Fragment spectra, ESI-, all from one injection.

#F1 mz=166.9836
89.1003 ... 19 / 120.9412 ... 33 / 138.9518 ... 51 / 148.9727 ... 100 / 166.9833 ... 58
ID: Likely inorganic or metal-containing ion. This scan alone may not settle the call. Confidence 0.78. Eluted at 16.6 min. Energy setting: 35.

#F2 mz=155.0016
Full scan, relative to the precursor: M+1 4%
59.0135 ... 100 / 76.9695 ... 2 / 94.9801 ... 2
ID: Tentative composition C3H7O5S-. This spectrum alone may not be enough to confirm it. Confidence 0.80. Eluted at 16.6 min. Energy setting: 35.
Ranked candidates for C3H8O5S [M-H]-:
  LLQ, O=S(=O)(O)CC(O)CO 0.45
  2,2-dihydroxypropane-1-sulfonic acid, CC(O)(O)CS(=O)(=O)O 0.03
  not listed 0.52
Peaks:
  59.0135 C2H3O2- loss of CH4O3S

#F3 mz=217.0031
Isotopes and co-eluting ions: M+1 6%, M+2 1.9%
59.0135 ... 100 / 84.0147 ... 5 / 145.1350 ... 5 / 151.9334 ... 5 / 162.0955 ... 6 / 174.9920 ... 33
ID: Mass differences fit C2H2O to 174.9920. Tentative formulas, best first: C4H11O6P2- (score 0.14, explains 63%). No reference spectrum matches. Eluted at 16.6 min. Energy setting: 35.

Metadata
Species: Vibrio cholerae
Acquired on: Thermo Fusion Orbitrap
Study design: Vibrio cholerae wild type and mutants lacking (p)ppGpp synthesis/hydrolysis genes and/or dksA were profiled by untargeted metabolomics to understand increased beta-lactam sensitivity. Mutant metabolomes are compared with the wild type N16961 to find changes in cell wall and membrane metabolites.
Material: bacterial cells
Method: hilic neg
Strain: N16961 background
Run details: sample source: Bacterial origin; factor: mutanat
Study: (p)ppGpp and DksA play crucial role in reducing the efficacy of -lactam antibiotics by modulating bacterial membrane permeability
